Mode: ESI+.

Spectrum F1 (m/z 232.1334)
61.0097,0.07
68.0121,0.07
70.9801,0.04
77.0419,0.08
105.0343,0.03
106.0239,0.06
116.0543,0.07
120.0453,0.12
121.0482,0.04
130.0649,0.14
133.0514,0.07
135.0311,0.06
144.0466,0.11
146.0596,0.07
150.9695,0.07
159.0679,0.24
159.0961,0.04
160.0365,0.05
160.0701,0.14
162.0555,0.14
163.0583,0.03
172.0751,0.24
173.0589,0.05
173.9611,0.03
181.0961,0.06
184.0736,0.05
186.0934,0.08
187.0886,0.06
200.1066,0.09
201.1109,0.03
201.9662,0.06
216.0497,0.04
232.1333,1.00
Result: C14H18NO2+; most likely C14H17NO2 as [M+H]+. No structure assigned. Retention time: 672 s.

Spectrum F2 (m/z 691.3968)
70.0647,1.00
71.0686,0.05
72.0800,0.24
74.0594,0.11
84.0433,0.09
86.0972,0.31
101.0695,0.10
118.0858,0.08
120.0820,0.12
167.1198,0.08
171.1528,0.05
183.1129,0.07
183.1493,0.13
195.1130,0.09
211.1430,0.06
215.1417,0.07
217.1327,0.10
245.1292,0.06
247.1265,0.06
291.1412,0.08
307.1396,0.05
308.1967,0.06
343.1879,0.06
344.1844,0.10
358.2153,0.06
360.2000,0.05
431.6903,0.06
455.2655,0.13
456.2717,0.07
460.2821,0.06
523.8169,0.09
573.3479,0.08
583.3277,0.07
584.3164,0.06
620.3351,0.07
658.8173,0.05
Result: Ion formula probably C41H51N6O4+. Estimated probability 0.60. Retention time: 671 s.
Assigned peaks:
- 583.3277: C35H43N4O4+
- 573.3479: C39H45N2O2+
- 455.2655: C25H35N4O4+
- 343.1879: C17H23N6O2+
- 308.1967: C16H26N3O3+
- 307.1396: C14H19N4O4+
- 245.1292: C14H17N2O2+
- 195.1130: C10H15N2O2+
- 183.1493: C10H19N2O+
- 183.1129: C9H15N2O2+
- 118.0858: C5H12NO2+
- 86.0972: C5H12N+
- 74.0594: C3H8NO+
- 72.0800: C4H10N+
- 70.0647: C4H8N+

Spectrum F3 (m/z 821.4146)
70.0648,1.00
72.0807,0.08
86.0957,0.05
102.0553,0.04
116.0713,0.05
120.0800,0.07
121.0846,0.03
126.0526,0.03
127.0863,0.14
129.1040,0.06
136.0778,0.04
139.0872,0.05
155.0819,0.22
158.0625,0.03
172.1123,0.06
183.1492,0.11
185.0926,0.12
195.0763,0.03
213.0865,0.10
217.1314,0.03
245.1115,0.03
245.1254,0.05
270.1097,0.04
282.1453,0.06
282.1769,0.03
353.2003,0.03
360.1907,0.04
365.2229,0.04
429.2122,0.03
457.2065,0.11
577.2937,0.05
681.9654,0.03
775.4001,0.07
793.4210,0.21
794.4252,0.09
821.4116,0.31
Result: Mass differences fit CO to 793.4210. Small ions: 172.1123 C12H14N+, 155.0819 C7H11N2O2+, 139.0872 C7H11N2O+, 116.0713 C5H10NO2+, 72.0807 C4H10N+, 70.0648 C4H8N+. No formula scored well. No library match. Retention time: 673 s.

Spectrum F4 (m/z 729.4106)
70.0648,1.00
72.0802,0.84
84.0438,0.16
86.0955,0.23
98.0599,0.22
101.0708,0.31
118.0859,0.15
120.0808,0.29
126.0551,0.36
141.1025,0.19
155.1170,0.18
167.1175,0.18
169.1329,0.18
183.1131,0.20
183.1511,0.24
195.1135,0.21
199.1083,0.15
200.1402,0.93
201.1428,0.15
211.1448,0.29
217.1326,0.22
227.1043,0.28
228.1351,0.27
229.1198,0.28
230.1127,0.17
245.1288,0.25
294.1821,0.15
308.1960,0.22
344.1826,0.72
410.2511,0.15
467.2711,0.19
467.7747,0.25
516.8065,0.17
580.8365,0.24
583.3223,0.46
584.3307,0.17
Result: Small ions: 141.1025 C7H13N2O+, 126.0551 C6H8NO2+, 120.0808 C8H10N+, 118.0859 C5H12NO2+, 101.0708 C4H9N2O+, 98.0599 C5H8NO+, 84.0438 C4H6NO+, 72.0802 C4H10N+, 70.0648 C4H8N+. No formula scored well. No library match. Retention time: 670 s.

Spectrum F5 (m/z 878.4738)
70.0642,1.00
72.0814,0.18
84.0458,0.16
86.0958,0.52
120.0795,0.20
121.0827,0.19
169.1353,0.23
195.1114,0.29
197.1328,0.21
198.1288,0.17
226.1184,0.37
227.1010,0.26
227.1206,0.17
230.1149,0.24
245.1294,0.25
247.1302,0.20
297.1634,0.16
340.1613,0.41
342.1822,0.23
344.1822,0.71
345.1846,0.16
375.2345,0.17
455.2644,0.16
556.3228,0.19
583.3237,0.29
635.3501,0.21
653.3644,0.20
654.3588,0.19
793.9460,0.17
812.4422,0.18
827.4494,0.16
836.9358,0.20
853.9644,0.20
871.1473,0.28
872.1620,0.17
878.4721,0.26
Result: Small ions: 72.0814 C4H10N+. No formula scored well. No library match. Retention time: 671 s.

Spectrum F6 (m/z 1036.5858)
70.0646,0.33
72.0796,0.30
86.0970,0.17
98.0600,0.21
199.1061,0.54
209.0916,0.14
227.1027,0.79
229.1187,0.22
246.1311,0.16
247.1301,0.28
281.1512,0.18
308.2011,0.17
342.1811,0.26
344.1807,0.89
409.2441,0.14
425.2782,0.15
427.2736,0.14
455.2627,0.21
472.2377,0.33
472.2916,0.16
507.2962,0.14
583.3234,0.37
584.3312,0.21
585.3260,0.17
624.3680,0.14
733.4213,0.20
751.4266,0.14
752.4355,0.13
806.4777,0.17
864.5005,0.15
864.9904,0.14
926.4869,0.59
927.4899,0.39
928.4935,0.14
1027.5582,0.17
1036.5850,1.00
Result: Small ions: 98.0600 C5H8NO+, 86.0970 C5H12N+, 70.0646 C4H8N+. No formula scored well. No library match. Retention time: 671 s.

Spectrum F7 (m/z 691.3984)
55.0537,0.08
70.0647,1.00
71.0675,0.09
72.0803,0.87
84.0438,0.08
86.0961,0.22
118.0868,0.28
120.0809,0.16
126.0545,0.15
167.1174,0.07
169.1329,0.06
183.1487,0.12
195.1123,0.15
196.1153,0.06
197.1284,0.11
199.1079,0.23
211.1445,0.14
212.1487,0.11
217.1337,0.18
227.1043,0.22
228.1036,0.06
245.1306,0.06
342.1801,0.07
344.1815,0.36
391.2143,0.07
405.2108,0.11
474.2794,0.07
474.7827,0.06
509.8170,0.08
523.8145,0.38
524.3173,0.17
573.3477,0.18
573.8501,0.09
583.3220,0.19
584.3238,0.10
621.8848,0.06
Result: Small ions: 120.0809 C8H10N+, 118.0868 C5H12NO2+, 86.0961 C5H12N+, 84.0438 C4H6NO+, 72.0803 C4H10N+, 70.0647 C4H8N+, 55.0537 C4H7+. No formula scored well. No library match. Retention time: 673 s.

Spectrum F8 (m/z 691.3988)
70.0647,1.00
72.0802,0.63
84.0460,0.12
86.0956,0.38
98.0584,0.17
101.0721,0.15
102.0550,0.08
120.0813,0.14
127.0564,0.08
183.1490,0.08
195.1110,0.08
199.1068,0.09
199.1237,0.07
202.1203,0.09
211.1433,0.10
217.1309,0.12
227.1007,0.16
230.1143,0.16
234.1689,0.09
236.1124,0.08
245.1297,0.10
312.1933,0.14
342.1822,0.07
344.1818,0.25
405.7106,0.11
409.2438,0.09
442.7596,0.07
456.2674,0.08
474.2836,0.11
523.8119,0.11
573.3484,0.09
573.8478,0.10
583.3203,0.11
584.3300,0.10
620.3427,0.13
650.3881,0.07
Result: Small ions: 120.0813 C8H10N+, 102.0550 C4H8NO2+, 72.0802 C4H10N+, 70.0647 C4H8N+. No formula scored well. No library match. Retention time: 671 s.

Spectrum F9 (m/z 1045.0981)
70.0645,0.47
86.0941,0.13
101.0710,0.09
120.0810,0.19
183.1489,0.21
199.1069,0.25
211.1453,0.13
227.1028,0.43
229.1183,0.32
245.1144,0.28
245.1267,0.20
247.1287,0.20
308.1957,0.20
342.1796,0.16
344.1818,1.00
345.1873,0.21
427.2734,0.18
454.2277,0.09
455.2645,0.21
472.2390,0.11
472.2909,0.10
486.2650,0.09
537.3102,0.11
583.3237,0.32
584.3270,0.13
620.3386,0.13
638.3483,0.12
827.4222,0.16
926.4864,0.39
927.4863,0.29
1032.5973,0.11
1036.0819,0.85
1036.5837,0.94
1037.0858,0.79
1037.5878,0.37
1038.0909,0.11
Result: Small ions: 120.0810 C8H10N+, 101.0710 C4H9N2O+. No formula scored well. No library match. Retention time: 673 s.

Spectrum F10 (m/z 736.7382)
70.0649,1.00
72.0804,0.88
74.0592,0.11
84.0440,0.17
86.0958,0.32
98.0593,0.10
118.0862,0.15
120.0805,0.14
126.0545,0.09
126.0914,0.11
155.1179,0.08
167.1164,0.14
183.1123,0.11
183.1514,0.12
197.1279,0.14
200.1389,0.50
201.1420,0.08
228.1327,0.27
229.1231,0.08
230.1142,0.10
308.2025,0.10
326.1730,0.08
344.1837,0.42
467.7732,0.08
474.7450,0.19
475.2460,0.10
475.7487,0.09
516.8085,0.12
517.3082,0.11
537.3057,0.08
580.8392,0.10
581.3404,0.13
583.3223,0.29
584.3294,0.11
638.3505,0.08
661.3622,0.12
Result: Small ions: 155.1179 C8H15N2O+, 126.0914 C7H12NO+, 120.0805 C8H10N+, 118.0862 C5H12NO2+, 84.0440 C4H6NO+, 72.0804 C4H10N+, 70.0649 C4H8N+. No formula scored well. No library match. Retention time: 670 s.

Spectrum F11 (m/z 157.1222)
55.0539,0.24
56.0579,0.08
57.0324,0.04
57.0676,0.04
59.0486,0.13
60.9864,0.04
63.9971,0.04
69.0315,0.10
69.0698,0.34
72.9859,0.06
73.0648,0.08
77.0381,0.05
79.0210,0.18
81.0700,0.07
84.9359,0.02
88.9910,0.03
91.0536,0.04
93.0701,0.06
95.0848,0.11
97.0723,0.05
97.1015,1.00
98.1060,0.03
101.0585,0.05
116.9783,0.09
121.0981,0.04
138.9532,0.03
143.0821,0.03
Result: C9H17O2+; most likely C9H16O2 as [M+H]+. No structure assigned. Class: Lactones. Estimated probability 0.89. Retention time: 670 s.
Assigned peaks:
- 97.1015: C7H13+
- 95.0848: C7H11+
- 93.0701: C7H9+
- 91.0536: C7H7+
- 81.0700: C6H9+
- 77.0381: C6H5+
- 73.0648: C4H9O+
- 69.0698: C5H9+
- 59.0486: C3H7O+
- 55.0539: C4H7+

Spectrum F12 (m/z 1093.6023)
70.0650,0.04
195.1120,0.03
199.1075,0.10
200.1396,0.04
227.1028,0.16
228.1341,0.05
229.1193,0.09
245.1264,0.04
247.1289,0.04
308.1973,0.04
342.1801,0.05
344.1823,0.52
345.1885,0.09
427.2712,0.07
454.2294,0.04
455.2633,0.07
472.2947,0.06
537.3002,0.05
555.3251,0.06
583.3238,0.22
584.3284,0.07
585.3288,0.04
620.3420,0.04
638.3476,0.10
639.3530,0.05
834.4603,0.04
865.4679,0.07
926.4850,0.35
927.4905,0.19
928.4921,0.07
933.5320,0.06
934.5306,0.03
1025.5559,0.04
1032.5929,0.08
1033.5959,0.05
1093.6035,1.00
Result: Small ions: 70.0650 C4H8N+. No formula scored well. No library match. Retention time: 672 s.

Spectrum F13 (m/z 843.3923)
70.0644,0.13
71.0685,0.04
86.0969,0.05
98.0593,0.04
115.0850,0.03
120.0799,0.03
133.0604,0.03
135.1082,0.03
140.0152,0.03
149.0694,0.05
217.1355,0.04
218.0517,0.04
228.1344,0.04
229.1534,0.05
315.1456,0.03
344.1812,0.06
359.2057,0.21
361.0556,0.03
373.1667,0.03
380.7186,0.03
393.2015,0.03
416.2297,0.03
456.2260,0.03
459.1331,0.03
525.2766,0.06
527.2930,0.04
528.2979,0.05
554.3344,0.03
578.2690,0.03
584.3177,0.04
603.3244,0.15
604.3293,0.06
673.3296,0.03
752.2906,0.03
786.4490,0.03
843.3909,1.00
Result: Small ions: 86.0969 C5H12N+. No formula scored well. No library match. Retention time: 673 s.

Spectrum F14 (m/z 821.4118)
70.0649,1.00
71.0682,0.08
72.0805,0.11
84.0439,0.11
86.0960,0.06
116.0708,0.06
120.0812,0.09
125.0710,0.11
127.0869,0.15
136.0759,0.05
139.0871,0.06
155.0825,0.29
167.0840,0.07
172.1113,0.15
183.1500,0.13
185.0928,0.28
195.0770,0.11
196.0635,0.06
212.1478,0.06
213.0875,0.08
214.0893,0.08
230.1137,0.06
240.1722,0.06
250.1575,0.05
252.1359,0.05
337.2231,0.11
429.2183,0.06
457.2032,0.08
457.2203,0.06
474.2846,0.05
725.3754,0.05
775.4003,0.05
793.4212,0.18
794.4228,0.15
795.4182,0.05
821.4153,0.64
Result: Small ions: 139.0871 C7H11N2O+, 127.0869 C6H11N2O+, 125.0710 C6H9N2O+, 120.0812 C8H10N+, 116.0708 C5H10NO2+, 86.0960 C5H12N+, 84.0439 C4H6NO+, 72.0805 C4H10N+, 70.0649 C4H8N+. No formula scored well. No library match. Retention time: 673 s.

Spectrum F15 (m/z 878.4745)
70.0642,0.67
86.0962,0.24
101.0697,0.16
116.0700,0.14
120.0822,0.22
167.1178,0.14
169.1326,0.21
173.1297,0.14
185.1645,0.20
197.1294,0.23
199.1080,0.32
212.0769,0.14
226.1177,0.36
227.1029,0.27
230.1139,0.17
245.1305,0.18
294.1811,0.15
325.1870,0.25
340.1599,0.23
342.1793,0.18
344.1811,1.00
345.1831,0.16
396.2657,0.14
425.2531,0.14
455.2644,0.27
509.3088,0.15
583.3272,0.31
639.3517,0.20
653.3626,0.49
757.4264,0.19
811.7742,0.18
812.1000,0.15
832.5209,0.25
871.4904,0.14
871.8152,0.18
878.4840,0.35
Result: Small ions: 167.1178 C9H15N2O+, 86.0962 C5H12N+. No formula scored well. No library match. Retention time: 672 s.

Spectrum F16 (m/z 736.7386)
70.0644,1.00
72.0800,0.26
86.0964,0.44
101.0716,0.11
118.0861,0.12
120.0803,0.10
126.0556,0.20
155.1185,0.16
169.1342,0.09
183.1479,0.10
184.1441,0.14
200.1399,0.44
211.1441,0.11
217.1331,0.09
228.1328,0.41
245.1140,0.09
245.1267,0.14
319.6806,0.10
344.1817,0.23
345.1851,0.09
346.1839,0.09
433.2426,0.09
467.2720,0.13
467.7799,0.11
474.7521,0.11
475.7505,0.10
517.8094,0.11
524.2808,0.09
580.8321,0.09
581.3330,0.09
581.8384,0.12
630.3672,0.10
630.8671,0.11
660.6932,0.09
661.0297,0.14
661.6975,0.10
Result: Small ions: 169.1342 C9H17N2O+, 155.1185 C8H15N2O+, 126.0556 C6H8NO2+, 120.0803 C8H10N+, 118.0861 C5H12NO2+, 101.0716 C4H9N2O+, 86.0964 C5H12N+. No formula scored well. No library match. Retention time: 671 s.

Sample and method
Sample origin: Pseudomonas aeruginosa
Mass spectrometer: timsTOF Pro
Sample: material: bacterial cell pellet; extract: methanol; medium: LB medium; method: reversed-phase C18 LC-MS, ESI positive, timsTOF Pro; strain: isolate F2030; time: grown to OD600 about 2
Project: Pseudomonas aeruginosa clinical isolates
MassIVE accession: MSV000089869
